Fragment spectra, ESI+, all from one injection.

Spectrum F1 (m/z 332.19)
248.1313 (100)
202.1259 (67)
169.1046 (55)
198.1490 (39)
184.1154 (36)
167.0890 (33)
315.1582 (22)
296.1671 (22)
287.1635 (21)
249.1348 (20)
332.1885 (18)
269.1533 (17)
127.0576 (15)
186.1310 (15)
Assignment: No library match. No confident formula. Observed at 412 s.

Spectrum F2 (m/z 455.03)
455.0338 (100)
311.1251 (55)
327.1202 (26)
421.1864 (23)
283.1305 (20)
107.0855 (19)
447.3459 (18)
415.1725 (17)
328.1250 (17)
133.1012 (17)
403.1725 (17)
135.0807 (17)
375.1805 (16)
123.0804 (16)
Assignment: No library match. No confident formula. Small ions: 135.0807 C9H11O+, 133.1012 C10H13+, 107.0855 C8H11+. Observed at 415 s.

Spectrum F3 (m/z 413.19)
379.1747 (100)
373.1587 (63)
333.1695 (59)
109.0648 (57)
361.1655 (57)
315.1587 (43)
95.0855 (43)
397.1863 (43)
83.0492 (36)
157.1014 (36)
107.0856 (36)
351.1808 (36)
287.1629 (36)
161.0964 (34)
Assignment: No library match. No confident formula. Small ions: 157.1014 C12H13+, 107.0856 C8H11+, 95.0855 C7H11+, 83.0492 C5H7O+. Observed at 416 s.

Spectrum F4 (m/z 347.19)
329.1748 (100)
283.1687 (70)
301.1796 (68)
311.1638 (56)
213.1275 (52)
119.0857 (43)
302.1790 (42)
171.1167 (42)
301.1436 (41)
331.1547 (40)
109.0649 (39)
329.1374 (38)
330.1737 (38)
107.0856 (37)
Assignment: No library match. No confident formula. Small ions: 171.1167 C13H15+, 119.0857 C9H11+, 109.0649 C7H9O+, 107.0856 C8H11+. Observed at 416 s.

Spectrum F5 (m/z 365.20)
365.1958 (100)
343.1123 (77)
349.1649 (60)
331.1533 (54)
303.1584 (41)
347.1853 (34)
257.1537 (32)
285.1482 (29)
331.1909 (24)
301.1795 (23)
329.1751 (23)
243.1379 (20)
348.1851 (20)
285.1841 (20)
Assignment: Likely calcium adduct ion: CaC16H36NO3Cl+. Estimated probability 0.51. Observed at 416 s.

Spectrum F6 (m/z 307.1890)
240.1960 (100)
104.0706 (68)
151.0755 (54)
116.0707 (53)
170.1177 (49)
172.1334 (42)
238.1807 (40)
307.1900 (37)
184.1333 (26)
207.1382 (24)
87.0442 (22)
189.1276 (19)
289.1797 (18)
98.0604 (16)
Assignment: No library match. No confident formula. Small ions: 116.0707 C5H10NO2+, 104.0706 C4H10NO2+, 98.0604 C5H8NO+, 87.0442 C4H7O2+. Observed at 416 s.

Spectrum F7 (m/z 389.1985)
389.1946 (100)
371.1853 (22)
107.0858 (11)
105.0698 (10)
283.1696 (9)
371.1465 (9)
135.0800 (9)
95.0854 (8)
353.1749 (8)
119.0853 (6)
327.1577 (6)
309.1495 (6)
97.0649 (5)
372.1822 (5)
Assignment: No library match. No confident formula. Small ions: 119.0853 C9H11+, 107.0858 C8H11+, 105.0698 C8H9+, 97.0649 C6H9O+, 95.0854 C7H11+. Observed at 417 s.

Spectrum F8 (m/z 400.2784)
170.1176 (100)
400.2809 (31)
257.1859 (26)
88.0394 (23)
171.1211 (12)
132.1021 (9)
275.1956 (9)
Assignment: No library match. No confident formula. Small ions: 132.1021 C6H14NO2+, 88.0394 C3H6NO2+. Observed at 417 s.

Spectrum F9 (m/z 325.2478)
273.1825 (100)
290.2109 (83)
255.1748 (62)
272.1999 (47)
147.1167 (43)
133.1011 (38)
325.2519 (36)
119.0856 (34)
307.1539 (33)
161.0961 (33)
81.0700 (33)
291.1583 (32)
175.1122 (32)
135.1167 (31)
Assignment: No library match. No confident formula. Small ions: 147.1167 C11H15+, 135.1167 C10H15+, 133.1011 C10H13+, 119.0856 C9H11+, 81.0700 C6H9+. Observed at 419 s.

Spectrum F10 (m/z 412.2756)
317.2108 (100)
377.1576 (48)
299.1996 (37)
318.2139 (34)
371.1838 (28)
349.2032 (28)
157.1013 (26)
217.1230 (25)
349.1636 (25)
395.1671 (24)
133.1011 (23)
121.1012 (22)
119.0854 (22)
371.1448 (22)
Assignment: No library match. No confident formula. Small ions: 157.1013 C12H13+, 133.1011 C10H13+, 121.1012 C9H13+, 119.0854 C9H11+. Observed at 423 s.

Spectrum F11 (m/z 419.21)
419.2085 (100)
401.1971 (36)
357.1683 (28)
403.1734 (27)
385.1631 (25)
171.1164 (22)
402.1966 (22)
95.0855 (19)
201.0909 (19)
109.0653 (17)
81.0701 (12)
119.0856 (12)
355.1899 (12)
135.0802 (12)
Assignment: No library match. No confident formula. Small ions: 171.1164 C13H15+, 119.0856 C9H11+, 109.0653 C7H9O+, 95.0855 C7H11+, 81.0701 C6H9+. Observed at 423 s.

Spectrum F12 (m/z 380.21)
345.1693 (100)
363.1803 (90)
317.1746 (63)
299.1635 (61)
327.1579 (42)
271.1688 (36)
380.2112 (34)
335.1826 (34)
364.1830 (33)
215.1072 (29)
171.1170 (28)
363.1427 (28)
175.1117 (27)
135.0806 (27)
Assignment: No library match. No confident formula. Small ions: 171.1170 C13H15+, 135.0806 C9H11O+. Observed at 424 s.

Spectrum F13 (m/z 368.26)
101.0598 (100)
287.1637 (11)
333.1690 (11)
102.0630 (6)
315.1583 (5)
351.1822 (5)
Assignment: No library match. No confident formula. Small ions: 101.0598 C5H9O2+. Observed at 425 s.

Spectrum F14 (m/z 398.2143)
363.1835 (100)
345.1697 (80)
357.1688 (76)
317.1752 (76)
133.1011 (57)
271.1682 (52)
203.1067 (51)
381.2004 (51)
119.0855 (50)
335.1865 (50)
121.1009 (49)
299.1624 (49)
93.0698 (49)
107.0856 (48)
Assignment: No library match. No confident formula. Small ions: 133.1011 C10H13+, 121.1009 C9H13+, 119.0855 C9H11+, 107.0856 C8H11+, 93.0698 C7H9+. Observed at 426 s.

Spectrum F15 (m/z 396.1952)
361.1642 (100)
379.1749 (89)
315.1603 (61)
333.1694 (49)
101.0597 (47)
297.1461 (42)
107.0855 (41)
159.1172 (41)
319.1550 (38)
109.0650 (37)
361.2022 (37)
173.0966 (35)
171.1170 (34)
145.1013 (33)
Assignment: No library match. No confident formula. Small ions: 171.1170 C13H15+, 159.1172 C12H15+, 145.1013 C11H13+, 109.0650 C7H9O+, 107.0855 C8H11+. Observed at 428 s.

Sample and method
Source given for the study: environmental samples
Mass spectrometer: Q Exactive
Preparation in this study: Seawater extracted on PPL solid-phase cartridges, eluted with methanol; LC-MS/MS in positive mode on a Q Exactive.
Sample: method: positive mode; extract: PPL solid-phase extraction; material: seawater dissolved organic matter
Data set: Marine DOM Hawaii K-Bay Survey
Accession: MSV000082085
